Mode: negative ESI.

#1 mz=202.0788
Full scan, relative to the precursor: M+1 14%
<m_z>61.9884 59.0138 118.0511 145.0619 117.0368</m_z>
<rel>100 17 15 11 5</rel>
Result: No annotation. tR 6.8 min. Collision energy 77.

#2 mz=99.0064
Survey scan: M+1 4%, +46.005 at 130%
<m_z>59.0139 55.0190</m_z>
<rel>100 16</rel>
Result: C4H3O3-; most likely C4H4O3 as [M-H]-. No structure assigned. tR 6.8 min. Collision energy 77.
Assigned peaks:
m/z 55.0190 C3H3O-

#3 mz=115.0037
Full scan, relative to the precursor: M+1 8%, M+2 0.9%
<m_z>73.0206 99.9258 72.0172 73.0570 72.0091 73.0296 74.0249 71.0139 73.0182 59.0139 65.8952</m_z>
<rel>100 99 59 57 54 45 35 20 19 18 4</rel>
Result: C4H3O4-; most likely C4H4O4 as [M-H]-. No structure assigned. Much of the strong signal is not assigned to this ion. tR 6.8 min. Collision energy 77.

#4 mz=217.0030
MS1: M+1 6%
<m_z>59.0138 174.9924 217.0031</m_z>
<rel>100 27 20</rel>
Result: Mass differences fit C2H2O to 174.9924. Small ions: 59.0138 C2H3O2-. Candidate ion formulas, none certain: C4H11O6P2- (41% of fragment height). tR 6.8 min. Collision energy 77.

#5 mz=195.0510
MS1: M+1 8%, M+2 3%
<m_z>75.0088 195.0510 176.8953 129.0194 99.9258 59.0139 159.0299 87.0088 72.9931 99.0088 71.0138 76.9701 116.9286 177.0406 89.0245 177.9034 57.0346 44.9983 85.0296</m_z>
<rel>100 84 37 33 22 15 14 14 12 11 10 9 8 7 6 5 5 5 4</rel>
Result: Likely Gluconic acid, O=C(O)C(O)C(O)C(O)C(O)CO or a close isomer (C6H12O7, [M-H]-). tR 6.8 min. Collision energy 77.
Assigned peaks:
m/z 44.9983 CHO2-
m/z 57.0346 C3H5O-
m/z 59.0139 C2H3O2-
m/z 71.0138 C3H3O2-
m/z 72.9931 C2HO3-
m/z 75.0088 C2H3O3-
m/z 85.0296 C4H5O2-
m/z 87.0088 C3H3O3-
m/z 89.0245 C3H5O3-
m/z 99.0088 C4H3O3-
m/z 129.0194 C5H5O4-
m/z 159.0299 C6H7O5-
m/z 177.0406 C6H9O6-
m/z 195.0510 C6H11O7- precursor
Possible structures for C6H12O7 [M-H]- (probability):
Gluconic acid, O=C(O)C(O)C(O)C(O)C(O)CO 88%
none of these 12%

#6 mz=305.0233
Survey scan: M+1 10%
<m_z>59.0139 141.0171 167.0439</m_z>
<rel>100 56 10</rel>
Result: Reads as salt cluster ion (C8H12O8Na3-). A better scan would help confirm this. tR 6.8 min. Collision energy 77.

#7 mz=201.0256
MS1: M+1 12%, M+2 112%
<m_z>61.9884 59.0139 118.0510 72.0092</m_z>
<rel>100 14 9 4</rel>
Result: No confident match or formula. tR 6.8 min. Collision energy 77.

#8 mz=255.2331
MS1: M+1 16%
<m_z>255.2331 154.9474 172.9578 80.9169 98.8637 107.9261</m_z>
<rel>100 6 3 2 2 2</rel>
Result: Ion formula probably C16H31O2-. tR 6.8 min. Collision energy 77.

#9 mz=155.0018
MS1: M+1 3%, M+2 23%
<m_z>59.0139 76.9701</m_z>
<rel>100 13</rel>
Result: Candidate ion formulas, none certain: C3H7O5S- (73% of fragment height). Top candidate: [M-H]- of C3H8O5S. Assuming C3H7O5S-: assigned ions: 76.9701 CHO2S-, 59.0139 C2H3O2-. tR 6.9 min. Collision energy 77.

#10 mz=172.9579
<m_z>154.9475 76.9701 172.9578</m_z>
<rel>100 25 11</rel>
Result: Reads as inorganic or metal-containing ion. tR 6.9 min. Collision energy 77.

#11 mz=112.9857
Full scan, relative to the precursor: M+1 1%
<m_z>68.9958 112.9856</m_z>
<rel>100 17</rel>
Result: Likely Trifluoroacetic acid, O=C(O)C(F)(F)F (C2HF3O2, [M-H]-). tR 6.9 min. Collision energy 77.
Assigned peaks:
m/z 68.9958 CF3-
m/z 112.9856 C2F3O2- precursor
Possible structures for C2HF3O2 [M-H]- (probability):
Trifluoroacetic acid, O=C(O)C(F)(F)F 82%
none of these 18%

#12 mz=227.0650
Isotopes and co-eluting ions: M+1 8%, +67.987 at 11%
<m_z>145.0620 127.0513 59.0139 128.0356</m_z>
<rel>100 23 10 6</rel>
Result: Small ions: 145.0620 C5H9N2O3-, 128.0356 C5H6NO3-, 127.0513 C5H7N2O2-, 59.0139 C2H3O2-. tR 6.9 min. Collision energy 77.

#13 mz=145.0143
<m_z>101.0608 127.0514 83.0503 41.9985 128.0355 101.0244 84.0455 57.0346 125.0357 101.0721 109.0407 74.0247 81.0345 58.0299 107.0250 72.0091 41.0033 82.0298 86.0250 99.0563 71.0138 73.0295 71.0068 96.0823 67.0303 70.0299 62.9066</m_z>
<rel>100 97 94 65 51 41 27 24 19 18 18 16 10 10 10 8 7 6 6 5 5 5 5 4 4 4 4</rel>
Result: Ion formula probably C5H5O5-. Much of the strong signal is not assigned to this ion. The spectrum may be mixed. tR 6.9 min. Collision energy 77.

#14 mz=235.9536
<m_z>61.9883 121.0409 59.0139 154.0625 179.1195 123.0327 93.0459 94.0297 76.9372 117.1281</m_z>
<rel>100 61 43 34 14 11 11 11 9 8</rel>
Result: No confident match or formula. tR 6.9 min. Collision energy 77.

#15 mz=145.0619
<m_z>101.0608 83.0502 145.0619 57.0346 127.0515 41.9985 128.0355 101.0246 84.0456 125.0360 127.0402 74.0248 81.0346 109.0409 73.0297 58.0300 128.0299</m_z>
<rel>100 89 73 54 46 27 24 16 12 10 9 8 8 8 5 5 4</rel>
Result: Likely Glutamine, NC(=O)CCC(N)C(=O)O (C5H10N2O3, [M-H]-). The spectrum may be mixed. tR 6.9 min. Collision energy 77.

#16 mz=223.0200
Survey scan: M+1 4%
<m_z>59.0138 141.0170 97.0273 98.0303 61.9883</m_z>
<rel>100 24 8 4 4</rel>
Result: Reads as salt cluster ion (C6H9O6Na2-). tR 6.9 min. Collision energy 77.

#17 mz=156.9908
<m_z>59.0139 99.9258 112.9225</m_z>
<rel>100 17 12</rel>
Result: Mass differences fit H3PO4 to 59.0139. Small ions: 59.0139 C2H3O2-. The spectrum may be mixed. tR 6.9 min. Collision energy 77.

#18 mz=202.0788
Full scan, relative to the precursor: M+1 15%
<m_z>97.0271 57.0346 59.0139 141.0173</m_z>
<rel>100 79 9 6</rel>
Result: No confident match or formula. tR 6.9 min. Collision energy 77.

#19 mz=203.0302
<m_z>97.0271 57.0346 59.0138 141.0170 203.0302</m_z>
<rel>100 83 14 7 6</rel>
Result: Small ions: 59.0138 C2H3O2-. The spectrum may be mixed. tR 6.9 min. Collision energy 77.

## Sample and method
Organism: Mus musculus
MS platform: Thermo orbitrap exploris 240
Material: differentiated brown adipocytes
Treatment: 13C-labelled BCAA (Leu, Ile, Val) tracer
Time: 24 h
Genotype: control (empty vector)
This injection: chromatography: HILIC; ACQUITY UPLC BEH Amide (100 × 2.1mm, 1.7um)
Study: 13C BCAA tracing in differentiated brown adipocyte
